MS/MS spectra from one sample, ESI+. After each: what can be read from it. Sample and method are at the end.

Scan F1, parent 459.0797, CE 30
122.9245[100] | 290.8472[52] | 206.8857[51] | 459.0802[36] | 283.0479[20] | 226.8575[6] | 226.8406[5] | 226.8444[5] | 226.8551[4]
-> Reads as inorganic or metal-containing ion.

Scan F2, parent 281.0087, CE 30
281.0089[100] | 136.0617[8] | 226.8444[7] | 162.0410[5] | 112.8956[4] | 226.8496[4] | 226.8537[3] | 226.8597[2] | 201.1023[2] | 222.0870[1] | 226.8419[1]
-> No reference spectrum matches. No confident formula. Low-mass fragments fit 162.0410 C6H4N5O+.

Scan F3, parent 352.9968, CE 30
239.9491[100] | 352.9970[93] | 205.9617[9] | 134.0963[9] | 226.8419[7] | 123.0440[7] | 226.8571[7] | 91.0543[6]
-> Reads as inorganic or metal-containing ion.

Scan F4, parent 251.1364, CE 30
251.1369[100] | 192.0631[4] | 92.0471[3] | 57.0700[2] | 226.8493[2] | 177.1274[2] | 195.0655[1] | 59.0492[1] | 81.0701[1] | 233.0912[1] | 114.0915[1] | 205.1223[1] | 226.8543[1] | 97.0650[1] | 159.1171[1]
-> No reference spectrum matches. No confident formula. Mass differences fit C3H9N to 192.0631. Low-mass fragments fit 114.0915 C6H12NO+, 97.0650 C6H9O+, 81.0701 C6H9+, 59.0492 C3H7O+, 57.0700 C4H9+.

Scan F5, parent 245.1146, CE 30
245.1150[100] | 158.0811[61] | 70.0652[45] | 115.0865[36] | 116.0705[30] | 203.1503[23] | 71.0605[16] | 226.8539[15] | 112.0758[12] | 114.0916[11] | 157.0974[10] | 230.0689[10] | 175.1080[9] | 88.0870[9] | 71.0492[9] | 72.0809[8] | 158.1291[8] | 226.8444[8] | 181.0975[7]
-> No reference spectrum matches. No confident formula. Mass differences fit CH2O2 + H2O to 181.0975. Low-mass fragments fit 158.0811 C7H12NO3+, 157.0974 C7H13N2O2+, 116.0705 C5H10NO2+, 115.0865 C5H11N2O+, 114.0916 C6H12NO+, 112.0758 C6H10NO+, 88.0870 C3H10N3+, 72.0809 C4H10N+, 71.0605 C3H7N2+, 71.0492 C4H7O+, 70.0652 C4H8N+. Often a marker: 70.0652 (proline immonium); isomers are possible.

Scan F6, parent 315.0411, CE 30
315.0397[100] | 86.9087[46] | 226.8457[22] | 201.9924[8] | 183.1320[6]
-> Reads as inorganic or metal-containing ion.

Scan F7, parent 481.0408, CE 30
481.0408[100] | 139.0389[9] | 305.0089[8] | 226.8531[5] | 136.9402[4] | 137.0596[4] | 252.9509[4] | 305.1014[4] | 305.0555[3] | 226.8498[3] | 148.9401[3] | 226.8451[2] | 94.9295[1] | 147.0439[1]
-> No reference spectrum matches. No confident formula. Mass differences fit C6H8O6 to 305.0089. Low-mass fragments fit 139.0389 C7H7O3+, 137.0596 C8H9O2+.

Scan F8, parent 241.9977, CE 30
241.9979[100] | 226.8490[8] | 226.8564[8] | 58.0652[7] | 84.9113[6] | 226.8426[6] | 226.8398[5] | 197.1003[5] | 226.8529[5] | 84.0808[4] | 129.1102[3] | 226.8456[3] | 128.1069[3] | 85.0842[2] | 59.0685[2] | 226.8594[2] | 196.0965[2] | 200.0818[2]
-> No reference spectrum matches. No confident formula. Low-mass fragments fit 58.0652 C3H8N+.

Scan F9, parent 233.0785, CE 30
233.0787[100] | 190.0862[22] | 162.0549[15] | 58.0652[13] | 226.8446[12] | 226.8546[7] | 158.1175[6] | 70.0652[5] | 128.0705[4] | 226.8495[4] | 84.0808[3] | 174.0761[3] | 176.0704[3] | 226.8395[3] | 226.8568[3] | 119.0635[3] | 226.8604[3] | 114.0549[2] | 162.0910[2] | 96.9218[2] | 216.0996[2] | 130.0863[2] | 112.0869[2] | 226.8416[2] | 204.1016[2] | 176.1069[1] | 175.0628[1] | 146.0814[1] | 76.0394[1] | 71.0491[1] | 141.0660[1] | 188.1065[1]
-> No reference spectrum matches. No confident formula. Low-mass fragments fit 174.0761 C7H12NO4+, 146.0814 C6H12NO3+, 141.0660 C6H9N2O2+, 130.0863 C6H12NO2+, 128.0705 C6H10NO2+, 114.0549 C5H8NO2+, 112.0869 C5H10N3+, 84.0808 C5H10N+, 76.0394 C2H6NO2+, 71.0491 C4H7O+, 70.0652 C4H8N+, 58.0652 C3H8N+. Often a marker: 70.0652 (proline immonium); isomers are possible.

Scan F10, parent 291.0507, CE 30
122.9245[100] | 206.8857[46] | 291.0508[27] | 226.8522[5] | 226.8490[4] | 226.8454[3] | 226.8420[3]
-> Reads as inorganic or metal-containing ion.

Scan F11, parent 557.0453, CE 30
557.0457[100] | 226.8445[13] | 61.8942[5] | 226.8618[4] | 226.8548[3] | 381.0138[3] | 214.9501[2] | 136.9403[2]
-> Reads as inorganic or metal-containing ion.

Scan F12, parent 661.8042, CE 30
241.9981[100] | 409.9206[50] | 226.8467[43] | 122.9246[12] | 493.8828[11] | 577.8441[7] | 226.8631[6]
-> Reads as inorganic or metal-containing ion.

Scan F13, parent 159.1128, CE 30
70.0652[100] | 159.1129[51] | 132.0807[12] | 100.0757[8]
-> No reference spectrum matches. Candidate ion formulas, none certain: C7H15N2O2+, score 0.67. The first would be C7H14N2O2 as [M+H]+. Under C7H15N2O2+: assigned ions: 100.0757 C5H10NO+, 70.0652 C4H8N+.

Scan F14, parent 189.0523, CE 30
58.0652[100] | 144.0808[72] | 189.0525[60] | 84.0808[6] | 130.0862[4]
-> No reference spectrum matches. No confident formula. Low-mass fragments fit 84.0808 C5H10N+, 58.0652 C3H8N+.

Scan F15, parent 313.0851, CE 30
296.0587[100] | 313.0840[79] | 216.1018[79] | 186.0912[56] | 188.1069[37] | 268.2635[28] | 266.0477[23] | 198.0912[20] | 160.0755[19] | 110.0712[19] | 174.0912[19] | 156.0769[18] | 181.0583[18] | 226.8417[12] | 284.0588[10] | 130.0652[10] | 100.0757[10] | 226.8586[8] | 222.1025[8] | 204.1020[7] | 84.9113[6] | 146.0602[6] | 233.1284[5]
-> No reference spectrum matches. Candidate ion formulas, none certain: C13H17N2O5S+, score 0.71. Under C13H17N2O5S+: peaks explained: 296.0587 C13H14NO5S+, 284.0588 C12H14NO5S+, 266.0477 C12H12NO4S+, 233.1284 C13H17N2O2+, 216.1018 C13H14NO2+, 204.1020 C12H14NO2+, 188.1069 C12H14NO+, 186.0912 C12H12NO+, 174.0912 C11H12NO+, 160.0755 C10H10NO+, 146.0602 C9H8NO+, 130.0652 C9H8N+, 100.0757 C5H10NO+. Mass differences fit NH3 to 296.0587.
